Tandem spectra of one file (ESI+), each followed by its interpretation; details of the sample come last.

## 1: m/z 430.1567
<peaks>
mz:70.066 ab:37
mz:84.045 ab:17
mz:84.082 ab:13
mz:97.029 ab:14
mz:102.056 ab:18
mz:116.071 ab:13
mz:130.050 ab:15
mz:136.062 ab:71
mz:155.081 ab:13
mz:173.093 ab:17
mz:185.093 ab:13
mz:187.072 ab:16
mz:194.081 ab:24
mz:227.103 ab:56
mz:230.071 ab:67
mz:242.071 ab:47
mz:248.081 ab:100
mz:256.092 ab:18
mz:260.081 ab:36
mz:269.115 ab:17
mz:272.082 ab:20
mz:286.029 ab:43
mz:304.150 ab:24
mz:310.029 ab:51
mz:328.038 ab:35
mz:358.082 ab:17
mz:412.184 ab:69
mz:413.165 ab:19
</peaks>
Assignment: Fragments with one fitting formula: 173.093 C7H13N2O3+, 136.062 C5H6N5+, 130.050 C5H8NO3+, 116.071 C5H10NO2+, 102.056 C4H8NO2+, 97.029 C5H5O2+, 84.082 C5H10N+, 84.045 C4H6NO+, 70.066 C4H8N+. Often a marker: 136.062 (protonated adenine), 84.045 (glutamate or glutamine fragment), 70.066 (proline immonium); isomers are possible. It comes off at 4.6 min.

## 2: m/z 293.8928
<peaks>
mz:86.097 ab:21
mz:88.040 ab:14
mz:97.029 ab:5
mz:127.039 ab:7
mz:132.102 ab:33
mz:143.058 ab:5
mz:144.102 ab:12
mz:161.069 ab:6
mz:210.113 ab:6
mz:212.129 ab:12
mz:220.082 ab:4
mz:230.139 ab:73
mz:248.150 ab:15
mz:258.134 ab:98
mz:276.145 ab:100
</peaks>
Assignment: Fragments with one fitting formula: 88.040 C3H6NO2+, 86.097 C5H12N+. Often a marker: 86.097 (leucine or isoleucine immonium); isomers are possible. It comes off at 4.6 min.

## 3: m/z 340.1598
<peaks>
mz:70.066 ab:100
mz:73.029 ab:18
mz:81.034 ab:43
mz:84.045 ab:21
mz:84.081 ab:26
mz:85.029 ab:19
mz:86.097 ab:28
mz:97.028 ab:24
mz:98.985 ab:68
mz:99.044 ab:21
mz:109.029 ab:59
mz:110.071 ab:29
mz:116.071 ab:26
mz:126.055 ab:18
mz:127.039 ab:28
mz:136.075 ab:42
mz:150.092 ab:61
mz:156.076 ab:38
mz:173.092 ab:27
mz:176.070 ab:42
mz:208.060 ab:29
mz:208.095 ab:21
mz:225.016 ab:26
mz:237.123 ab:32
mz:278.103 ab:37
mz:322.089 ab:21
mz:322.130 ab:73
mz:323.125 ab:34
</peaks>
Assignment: Ion formula probably C13H26NO9+. This ion alone may not settle the call. Confidence 0.75. It comes off at 4.6 min.
Annotated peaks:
70.066 C4H8N+
73.029 C3H5O2+
81.034 C5H5O+
84.045 C4H6NO+
84.081 C5H10N+
85.029 C4H5O2+
86.097 C5H12N+
97.028 C5H5O2+
99.044 C5H7O2+
109.029 C6H5O2+
116.071 C5H10NO2+
126.055 C6H8NO2+
127.039 C6H7O3+
136.075 C8H10NO+
150.092 C9H12NO+

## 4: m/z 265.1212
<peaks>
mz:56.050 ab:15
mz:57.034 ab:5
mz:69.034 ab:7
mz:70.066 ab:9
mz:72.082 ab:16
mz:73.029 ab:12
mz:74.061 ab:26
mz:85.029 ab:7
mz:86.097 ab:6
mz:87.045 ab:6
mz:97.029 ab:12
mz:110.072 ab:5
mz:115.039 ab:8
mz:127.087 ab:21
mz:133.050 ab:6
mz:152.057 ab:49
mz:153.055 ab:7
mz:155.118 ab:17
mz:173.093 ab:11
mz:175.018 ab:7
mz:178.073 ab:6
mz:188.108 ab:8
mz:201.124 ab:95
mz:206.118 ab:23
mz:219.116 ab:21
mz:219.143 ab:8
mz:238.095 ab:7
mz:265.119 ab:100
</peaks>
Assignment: Ion formula probably C13H17N2O4+. It comes off at 4.6 min.

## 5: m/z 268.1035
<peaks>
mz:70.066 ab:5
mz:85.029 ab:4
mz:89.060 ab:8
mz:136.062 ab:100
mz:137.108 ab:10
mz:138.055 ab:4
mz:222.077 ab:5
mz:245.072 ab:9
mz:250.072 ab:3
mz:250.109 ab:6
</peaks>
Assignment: C10H14N5O4+; most likely C10H13N5O4 as [M+H]+. No structure assigned. Confidence 0.81. It comes off at 4.7 min.
Annotated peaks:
70.066 C4H8N+
85.029 C4H5O2+
89.060 C4H9O2+
136.062 C5H6N5+
137.108 C8H13N2+
138.055 C7H8NO2+
Structure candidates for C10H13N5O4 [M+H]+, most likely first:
Adenosine, Nc1ncnc2c1ncn2C1OC(CO)C(O)C1O 19%
2-(hydroxymethyl)-5-(2-imino-1H-purin-9-yl)oxolane-3,4-diol, N=c1nc2c(c[nH]1)ncn2C1OC(CO)C(O)C1O 4%
other 77%

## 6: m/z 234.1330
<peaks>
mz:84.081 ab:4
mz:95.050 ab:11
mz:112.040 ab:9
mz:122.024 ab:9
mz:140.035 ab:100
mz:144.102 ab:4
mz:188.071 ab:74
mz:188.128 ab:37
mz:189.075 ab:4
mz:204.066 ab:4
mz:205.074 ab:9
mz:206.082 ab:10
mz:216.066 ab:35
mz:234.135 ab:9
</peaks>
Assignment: The ion is C10H20NO5+. Some main peaks are unassigned, so the spectrum may be mixed. It comes off at 4.6 min.

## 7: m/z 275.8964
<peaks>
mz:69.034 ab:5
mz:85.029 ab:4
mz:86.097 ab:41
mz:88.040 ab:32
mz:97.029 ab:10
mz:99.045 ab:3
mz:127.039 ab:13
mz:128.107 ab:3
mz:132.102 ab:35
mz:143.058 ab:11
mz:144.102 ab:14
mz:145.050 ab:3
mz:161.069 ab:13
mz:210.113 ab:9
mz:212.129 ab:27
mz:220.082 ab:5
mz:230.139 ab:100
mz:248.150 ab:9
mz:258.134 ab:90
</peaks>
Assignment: No confident match or formula. It comes off at 4.6 min.

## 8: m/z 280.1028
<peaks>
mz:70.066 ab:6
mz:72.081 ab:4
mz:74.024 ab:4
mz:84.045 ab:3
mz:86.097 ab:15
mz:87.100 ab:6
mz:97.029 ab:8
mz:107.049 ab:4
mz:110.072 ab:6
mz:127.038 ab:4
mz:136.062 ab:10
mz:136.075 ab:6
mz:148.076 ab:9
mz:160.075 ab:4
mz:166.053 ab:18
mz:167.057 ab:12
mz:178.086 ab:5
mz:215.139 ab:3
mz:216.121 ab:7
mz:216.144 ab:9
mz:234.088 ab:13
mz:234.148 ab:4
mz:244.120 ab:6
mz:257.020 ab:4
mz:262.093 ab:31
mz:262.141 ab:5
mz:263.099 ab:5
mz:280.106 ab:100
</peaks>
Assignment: Neutral losses: H2O to 262.093. Fragments with one fitting formula: 167.057 C6H7N4O2+, 110.072 C5H8N3+, 97.029 C5H5O2+, 86.097 C5H12N+, 84.045 C4H6NO+, 74.024 C2H4NO2+, 72.081 C4H10N+, 70.066 C4H8N+. Often a marker: 110.072 (histidine immonium), 86.097 (leucine or isoleucine immonium), 70.066 (proline immonium); isomers are possible. It comes off at 4.6 min.

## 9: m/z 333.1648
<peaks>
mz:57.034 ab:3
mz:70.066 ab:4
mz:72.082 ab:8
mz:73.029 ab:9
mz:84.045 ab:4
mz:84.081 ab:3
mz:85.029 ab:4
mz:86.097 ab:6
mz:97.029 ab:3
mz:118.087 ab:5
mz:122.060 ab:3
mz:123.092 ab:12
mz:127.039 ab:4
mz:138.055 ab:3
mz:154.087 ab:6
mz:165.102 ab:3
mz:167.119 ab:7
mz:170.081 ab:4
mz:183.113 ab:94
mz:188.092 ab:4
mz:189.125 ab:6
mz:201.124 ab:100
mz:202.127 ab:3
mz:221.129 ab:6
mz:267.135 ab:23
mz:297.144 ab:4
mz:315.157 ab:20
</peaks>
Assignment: Ion formula probably C14H25N2O7+. This ion alone may not settle the call. Confidence 0.60. It comes off at 4.6 min.
Annotated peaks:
72.082 C4H10N+
73.029 C3H5O2+
84.045 C4H6NO+
86.097 C5H12N+
118.087 C5H12NO2+
123.092 C7H11N2+
154.087 C8H12NO2+
167.119 C9H15N2O+
183.113 C9H15N2O2+
189.125 C8H17N2O3+
201.124 C9H17N2O3+
221.129 C12H17N2O2+
267.135 C13H19N2O4+ loss of CH6O3
315.157 C14H23N2O6+ loss of H2O

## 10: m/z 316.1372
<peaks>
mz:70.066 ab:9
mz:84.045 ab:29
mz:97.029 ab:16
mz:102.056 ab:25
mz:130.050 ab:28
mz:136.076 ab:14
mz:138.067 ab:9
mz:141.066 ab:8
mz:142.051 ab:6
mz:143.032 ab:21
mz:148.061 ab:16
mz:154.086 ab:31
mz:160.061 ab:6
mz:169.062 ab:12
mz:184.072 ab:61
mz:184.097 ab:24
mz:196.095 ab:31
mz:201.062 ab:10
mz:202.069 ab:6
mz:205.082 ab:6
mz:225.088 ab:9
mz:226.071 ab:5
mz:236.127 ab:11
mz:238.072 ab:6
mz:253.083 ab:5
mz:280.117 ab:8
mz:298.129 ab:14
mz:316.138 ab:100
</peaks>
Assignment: Neutral losses: H2O to 298.129, 2 H2O to 280.117, C5H8O4 to 184.097, C6H10O5 to 154.086. Fragments with one fitting formula: 169.062 C7H9N2O3+, 148.061 C5H10NO4+, 141.066 C6H9N2O2+, 138.067 C6H8N3O+, 136.076 C8H10NO+, 130.050 C5H8NO3+, 102.056 C4H8NO2+, 97.029 C5H5O2+, 84.045 C4H6NO+. Often a marker: 136.076 (tyrosine immonium), 84.045 (glutamate or glutamine fragment); isomers are possible. It comes off at 4.7 min.

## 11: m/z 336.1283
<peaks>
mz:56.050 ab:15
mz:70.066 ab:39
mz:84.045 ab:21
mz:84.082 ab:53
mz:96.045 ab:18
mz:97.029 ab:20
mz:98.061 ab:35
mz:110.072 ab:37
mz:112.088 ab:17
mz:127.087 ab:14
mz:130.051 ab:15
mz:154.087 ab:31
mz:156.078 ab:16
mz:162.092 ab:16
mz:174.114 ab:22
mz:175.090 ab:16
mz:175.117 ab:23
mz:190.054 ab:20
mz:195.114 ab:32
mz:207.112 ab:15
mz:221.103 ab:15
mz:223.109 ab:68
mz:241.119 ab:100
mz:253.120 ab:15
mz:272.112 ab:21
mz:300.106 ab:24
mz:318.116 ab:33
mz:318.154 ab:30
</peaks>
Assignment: Fragments with one fitting formula: 174.114 C8H16NO3+, 154.087 C8H12NO2+, 130.051 C5H8NO3+, 127.087 C6H11N2O+, 112.088 C5H10N3+, 110.072 C5H8N3+, 98.061 C5H8NO+, 97.029 C5H5O2+, 96.045 C5H6NO+, 84.082 C5H10N+, 70.066 C4H8N+, 56.050 C3H6N+. Often a marker: 110.072 (histidine immonium), 84.082 (lysine or pipecolate immonium), 70.066 (proline immonium); isomers are possible. It comes off at 4.6 min.

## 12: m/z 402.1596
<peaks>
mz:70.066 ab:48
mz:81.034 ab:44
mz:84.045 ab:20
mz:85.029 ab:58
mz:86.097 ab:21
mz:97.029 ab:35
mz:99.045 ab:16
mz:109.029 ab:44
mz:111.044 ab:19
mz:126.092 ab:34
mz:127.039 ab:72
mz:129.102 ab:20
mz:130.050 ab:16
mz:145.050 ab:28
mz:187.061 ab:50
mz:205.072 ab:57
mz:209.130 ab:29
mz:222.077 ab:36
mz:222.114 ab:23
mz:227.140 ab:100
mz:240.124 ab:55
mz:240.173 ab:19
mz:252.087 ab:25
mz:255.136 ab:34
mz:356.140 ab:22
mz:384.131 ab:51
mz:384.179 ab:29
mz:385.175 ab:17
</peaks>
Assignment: Ion formula probably C14H28NO12+. Confidence 0.66. It comes off at 4.6 min.
Annotated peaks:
81.034 C5H5O+
85.029 C4H5O2+
97.029 C5H5O2+
99.045 C5H7O2+
109.029 C6H5O2+
111.044 C6H7O2+
127.039 C6H7O3+
145.050 C6H9O4+
187.061 C8H11O5+
205.072 C8H13O6+
222.077 C11H12NO4+
222.114 C12H16NO3+
240.124 C12H18NO4+
252.087 C12H14NO5+

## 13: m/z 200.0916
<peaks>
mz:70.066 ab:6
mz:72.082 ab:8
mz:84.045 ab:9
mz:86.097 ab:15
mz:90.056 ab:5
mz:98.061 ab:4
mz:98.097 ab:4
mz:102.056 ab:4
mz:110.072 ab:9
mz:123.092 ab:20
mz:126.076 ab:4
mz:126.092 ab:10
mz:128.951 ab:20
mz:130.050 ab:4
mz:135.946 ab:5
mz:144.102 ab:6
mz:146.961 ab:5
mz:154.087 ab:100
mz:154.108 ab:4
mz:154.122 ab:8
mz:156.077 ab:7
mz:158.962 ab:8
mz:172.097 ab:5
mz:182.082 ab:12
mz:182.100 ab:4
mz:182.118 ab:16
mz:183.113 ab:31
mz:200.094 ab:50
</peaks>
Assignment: Ion formula probably C9H14NO4+. Confidence 0.84. It comes off at 4.6 min.
Annotated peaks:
70.066 C4H8N+
72.082 C4H10N+
84.045 C4H6NO+
86.097 C5H12N+
90.056 C3H8NO2+
126.092 C7H12NO+ loss of C2H2O3
130.050 C5H8NO3+ loss of C4H6O
144.102 C7H14NO2+ loss of C2O2
154.087 C8H12NO2+ loss of CH2O2
172.097 C8H14NO3+ loss of CO
182.082 C9H12NO3+ loss of H2O
200.094 precursor

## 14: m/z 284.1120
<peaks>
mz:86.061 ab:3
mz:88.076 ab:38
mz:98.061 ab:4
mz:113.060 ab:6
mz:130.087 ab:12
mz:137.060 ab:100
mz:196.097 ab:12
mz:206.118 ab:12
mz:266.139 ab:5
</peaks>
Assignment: Tentatively COc1cc(CNC(COC(C)=O)C(=O)O)ccc1O or a related isomer (C13H17NO6, [M+H]+). Confidence 0.51. It comes off at 4.6 min.
Annotated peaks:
88.076 C4H10NO+
98.061 C5H8NO+
113.060 C6H9O2+
130.087 C6H12NO2+
137.060 C8H9O2+
196.097 C10H14NO3+ loss of C3H4O3
206.118 C12H16NO2+ loss of CH2O4
Structure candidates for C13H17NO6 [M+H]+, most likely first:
COc1cc(CNC(COC(C)=O)C(=O)O)ccc1O 5%
O=C(O)CCC(NCCc1ccc(O)c(O)c1)C(=O)O (in silico) 5%
other 90%

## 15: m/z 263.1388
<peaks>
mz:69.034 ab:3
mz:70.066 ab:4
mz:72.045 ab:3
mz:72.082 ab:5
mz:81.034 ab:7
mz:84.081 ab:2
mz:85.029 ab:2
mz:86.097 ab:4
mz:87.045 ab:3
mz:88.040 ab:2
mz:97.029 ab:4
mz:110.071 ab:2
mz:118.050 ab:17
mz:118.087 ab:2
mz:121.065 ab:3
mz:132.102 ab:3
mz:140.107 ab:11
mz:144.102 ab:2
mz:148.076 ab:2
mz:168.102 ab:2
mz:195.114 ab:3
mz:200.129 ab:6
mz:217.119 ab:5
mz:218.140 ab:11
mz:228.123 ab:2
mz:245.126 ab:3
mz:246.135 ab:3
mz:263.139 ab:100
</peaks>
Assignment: Ion formula probably C14H19N2O3+. This ion alone may not settle the call. Confidence 0.54. It comes off at 4.7 min.
Annotated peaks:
69.034 C4H5O+
70.066 C4H8N+
72.045 C3H6NO+
72.082 C4H10N+
81.034 C5H5O+
84.081 C5H10N+
85.029 C4H5O2+
86.097 C5H12N+
87.045 C4H7O2+
88.040 C3H6NO2+
97.029 C5H5O2+
118.050 C4H8NO3+
118.087 C5H12NO2+
121.065 C8H9O+
132.102 C6H14NO2+
140.107 C8H14NO+
144.102 C7H14NO2+
148.076 C9H10NO+
168.102 C9H14NO2+ loss of C5H5NO
195.114 C10H15N2O2+ loss of C4H4O
263.139 precursor

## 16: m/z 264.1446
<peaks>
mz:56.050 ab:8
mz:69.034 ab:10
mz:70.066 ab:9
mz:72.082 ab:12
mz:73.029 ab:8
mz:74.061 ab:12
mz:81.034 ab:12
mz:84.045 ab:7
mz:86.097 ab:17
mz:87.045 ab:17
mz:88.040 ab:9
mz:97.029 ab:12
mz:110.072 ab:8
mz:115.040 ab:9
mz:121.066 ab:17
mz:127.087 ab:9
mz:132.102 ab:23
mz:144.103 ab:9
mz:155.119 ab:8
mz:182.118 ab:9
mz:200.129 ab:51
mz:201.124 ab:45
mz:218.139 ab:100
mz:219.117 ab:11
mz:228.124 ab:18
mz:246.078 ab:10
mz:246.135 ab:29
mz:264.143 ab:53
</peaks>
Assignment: Neutral losses: H2O to 246.135, CH2O2 to 218.139, CH2O2 + H2O to 200.129, C5H8O4 to 132.102. Fragments with one fitting formula: 155.119 C8H15N2O+, 144.103 C7H14NO2+, 132.102 C6H14NO2+, 127.087 C6H11N2O+, 115.040 C5H7O3+, 110.072 C5H8N3+, 88.040 C3H6NO2+, 87.045 C4H7O2+, 86.097 C5H12N+, 84.045 C4H6NO+, 73.029 C3H5O2+, 70.066 C4H8N+, 69.034 C4H5O+. It comes off at 4.7 min.

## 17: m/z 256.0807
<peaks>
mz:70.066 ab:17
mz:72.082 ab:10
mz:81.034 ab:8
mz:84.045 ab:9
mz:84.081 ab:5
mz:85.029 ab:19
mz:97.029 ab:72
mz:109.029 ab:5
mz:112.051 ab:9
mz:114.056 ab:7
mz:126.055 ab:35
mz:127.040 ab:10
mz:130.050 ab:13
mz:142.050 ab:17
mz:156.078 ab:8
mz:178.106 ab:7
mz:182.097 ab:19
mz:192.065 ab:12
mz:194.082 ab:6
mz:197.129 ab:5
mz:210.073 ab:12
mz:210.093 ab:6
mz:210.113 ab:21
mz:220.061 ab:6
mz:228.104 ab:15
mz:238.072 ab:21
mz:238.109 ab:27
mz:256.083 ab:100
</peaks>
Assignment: Ion formula probably C11H14NO6+. This ion alone may not settle the call. Confidence 0.86. It comes off at 4.6 min.
Annotated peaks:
70.066 C4H8N+
72.082 C4H10N+
81.034 C5H5O+
84.045 C4H6NO+
84.081 C5H10N+
85.029 C4H5O2+
97.029 C5H5O2+
109.029 C6H5O2+
114.056 C5H8NO2+
126.055 C6H8NO2+
127.040 C6H7O3+
130.050 C5H8NO3+
142.050 C6H8NO3+
194.082 C10H12NO3+ loss of CH2O3
220.061 C11H10NO4+ loss of 2 H2O
238.072 C11H12NO5+ loss of H2O
256.083 precursor

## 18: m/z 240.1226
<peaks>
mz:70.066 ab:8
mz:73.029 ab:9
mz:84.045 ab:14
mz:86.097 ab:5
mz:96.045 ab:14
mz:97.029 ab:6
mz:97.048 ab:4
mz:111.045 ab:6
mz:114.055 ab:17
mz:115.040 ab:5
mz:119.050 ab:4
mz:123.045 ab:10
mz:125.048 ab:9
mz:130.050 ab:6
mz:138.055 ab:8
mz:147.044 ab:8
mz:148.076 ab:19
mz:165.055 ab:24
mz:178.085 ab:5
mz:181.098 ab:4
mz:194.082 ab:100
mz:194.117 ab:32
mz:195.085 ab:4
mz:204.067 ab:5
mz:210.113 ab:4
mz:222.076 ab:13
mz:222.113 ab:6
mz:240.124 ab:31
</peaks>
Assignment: Tentatively 3-(4-hydroxyphenyl)-2-(2-hydroxypropylamino)propanoic acid, CC(O)CNC(Cc1ccc(O)cc1)C(=O)O or a related isomer (C12H17NO4, [M+H]+). Class: Carboxylic acids and derivatives. Confidence 0.67. It comes off at 4.6 min.
Annotated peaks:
70.066 C4H8N+
73.029 C3H5O2+
84.045 C4H6NO+
86.097 C5H12N+
96.045 C5H6NO+
97.029 C5H5O2+
111.045 C6H7O2+
114.055 C5H8NO2+
115.040 C5H7O3+
119.050 C8H7O+
123.045 C7H7O2+
130.050 C5H8NO3+
138.055 C7H8NO2+
147.044 C9H7O2+ loss of C3H11NO2
148.076 C9H10NO+ loss of C3H8O3
165.055 C9H9O3+ loss of C3H9NO
194.082 C10H12NO3+ loss of C2H6O
222.113 C12H16NO3+ loss of H2O
240.124 precursor
Structure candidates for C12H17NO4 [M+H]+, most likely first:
3-(4-hydroxyphenyl)-2-(2-hydroxypropylamino)propanoic acid, CC(O)CNC(Cc1ccc(O)cc1)C(=O)O 25%
CC(CO)NC(Cc1ccc(O)cc1)C(=O)O 21%
3-(4-hydroxyphenyl)-2-(3-hydroxypropylamino)propanoic acid, O=C(O)C(Cc1ccc(O)cc1)NCCCO 6%
other 48%

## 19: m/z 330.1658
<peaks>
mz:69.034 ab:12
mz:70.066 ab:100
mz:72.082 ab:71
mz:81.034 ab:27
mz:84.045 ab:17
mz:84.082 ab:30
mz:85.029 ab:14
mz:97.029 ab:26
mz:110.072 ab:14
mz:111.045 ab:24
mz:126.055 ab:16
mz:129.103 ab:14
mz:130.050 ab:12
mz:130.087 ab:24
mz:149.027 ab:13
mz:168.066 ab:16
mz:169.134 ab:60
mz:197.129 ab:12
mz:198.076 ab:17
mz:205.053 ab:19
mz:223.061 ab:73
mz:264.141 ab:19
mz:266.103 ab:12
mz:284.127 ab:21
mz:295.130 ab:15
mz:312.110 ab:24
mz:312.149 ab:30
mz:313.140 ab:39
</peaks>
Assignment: Neutral losses: NH3 to 313.140, H2O + NH3 to 295.130. Fragments with one fitting formula: 168.066 C8H10NO3+, 130.087 C6H12NO2+, 130.050 C5H8NO3+, 129.103 C6H13N2O+, 111.045 C6H7O2+, 110.072 C5H8N3+, 97.029 C5H5O2+, 85.029 C4H5O2+, 84.082 C5H10N+, 84.045 C4H6NO+, 81.034 C5H5O+, 72.082 C4H10N+, 70.066 C4H8N+, 69.034 C4H5O+. Often a marker: 84.082 (lysine or pipecolate immonium), 84.045 (glutamate or glutamine fragment), 70.066 (proline immonium); isomers are possible. It comes off at 4.7 min.

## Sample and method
Source given for the study: cereal vinegar sediment (food)
Acquired on: Q Exactive HF-X
Method: positive mode, HSS T3, Q Exactive HF-X
Material: cereal vinegar sediment
Extract: 80% methanol
Data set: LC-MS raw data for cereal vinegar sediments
Keywords: cereal vinegar sediment, LC-MS
Accession: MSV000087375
